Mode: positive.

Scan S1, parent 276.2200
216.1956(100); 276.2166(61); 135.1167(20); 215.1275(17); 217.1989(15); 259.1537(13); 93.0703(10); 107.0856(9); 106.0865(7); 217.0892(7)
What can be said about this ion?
Unassigned. Retention time: 3.0 min.

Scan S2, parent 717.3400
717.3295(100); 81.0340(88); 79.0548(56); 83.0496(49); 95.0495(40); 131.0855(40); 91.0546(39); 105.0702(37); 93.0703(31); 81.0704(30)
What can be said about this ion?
Fragments with one fitting formula: 131.0855 C10H11+, 105.0702 C8H9+, 93.0703 C7H9+, 91.0546 C7H7+, 83.0496 C5H7O+, 81.0704 C6H9+, 81.0340 C5H5O+, 79.0548 C6H7+. Possible markers: 91.0546 (benzyl or tropylium). Ranked ion formulas (unconfirmed): C28H53N4O17+ 0.15. Retention time: 3.2 min.

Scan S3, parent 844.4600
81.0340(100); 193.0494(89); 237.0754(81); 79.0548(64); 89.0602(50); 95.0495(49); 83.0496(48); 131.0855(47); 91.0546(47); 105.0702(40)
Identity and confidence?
Fragments with one fitting formula: 131.0855 C10H11+, 105.0702 C8H9+, 91.0546 C7H7+, 89.0602 C4H9O2+, 83.0496 C5H7O+, 81.0340 C5H5O+, 79.0548 C6H7+. Possible markers: 91.0546 (benzyl or tropylium), 89.0602 (polyethylene glycol unit). Retention time: 3.4 min.

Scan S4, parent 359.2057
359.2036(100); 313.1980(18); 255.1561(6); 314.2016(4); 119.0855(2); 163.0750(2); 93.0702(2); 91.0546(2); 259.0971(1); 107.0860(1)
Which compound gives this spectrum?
Fragments with one fitting formula: 119.0855 C9H11+, 107.0860 C8H11+, 93.0702 C7H9+, 91.0546 C7H7+. Retention time: 3.4 min.

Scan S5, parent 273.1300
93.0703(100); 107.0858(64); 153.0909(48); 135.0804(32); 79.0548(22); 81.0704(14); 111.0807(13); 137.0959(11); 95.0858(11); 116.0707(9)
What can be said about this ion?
Ion formula probably C14H19F2O3+. (p = 0.57). Retention time: 3.5 min.
Peak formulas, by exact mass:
81.0704 C6H9+
95.0858 C7H11+
111.0807 C7H11O+
135.0804 C9H11O+
137.0959 C9H13O+
153.0909 C9H13O2+
Possible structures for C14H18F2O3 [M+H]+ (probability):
(4-oxo-1-adamantyl)methyl 2,2-difluoropropanoate, CC(F)(F)C(=O)OCC12CC3CC(C1)C(=O)C(C3)C2, p=0.38
something else, p=0.62

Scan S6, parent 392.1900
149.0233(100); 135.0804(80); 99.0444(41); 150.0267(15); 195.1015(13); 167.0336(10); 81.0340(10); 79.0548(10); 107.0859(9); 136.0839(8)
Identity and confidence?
Fragments with one fitting formula: 107.0859 C8H11+, 81.0340 C5H5O+, 79.0548 C6H7+. Retention time: 3.5 min.

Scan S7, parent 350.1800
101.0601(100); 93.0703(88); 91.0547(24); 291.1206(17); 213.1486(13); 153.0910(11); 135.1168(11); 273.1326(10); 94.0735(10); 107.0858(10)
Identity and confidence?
Ion formula probably C15H28NO8+. (p = 0.57). Retention time: 3.6 min.
Peak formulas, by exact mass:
91.0547 C7H7+
93.0703 C7H9+
101.0601 C5H9O2+
107.0858 C8H11+
135.1168 C10H15+
153.0910 C9H13O2+
213.1486 C12H21O3+
273.1326 C13H21O6+ (C2H7NO2 lost)

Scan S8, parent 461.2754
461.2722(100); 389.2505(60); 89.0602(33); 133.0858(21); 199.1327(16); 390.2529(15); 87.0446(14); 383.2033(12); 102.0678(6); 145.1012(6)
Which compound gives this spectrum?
Fragments with one fitting formula: 145.1012 C11H13+, 89.0602 C4H9O2+, 87.0446 C4H7O2+. Possible markers: 89.0602 (polyethylene glycol unit). Retention time: 3.6 min.

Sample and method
Species: Homo sapiens
Acquired on: Q Exactive
Preparation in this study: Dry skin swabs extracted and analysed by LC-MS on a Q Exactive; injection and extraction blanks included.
Material: skin swab, left hip (dry swab)
Clinical group: pre rupture
Time: 4 days since placement
Data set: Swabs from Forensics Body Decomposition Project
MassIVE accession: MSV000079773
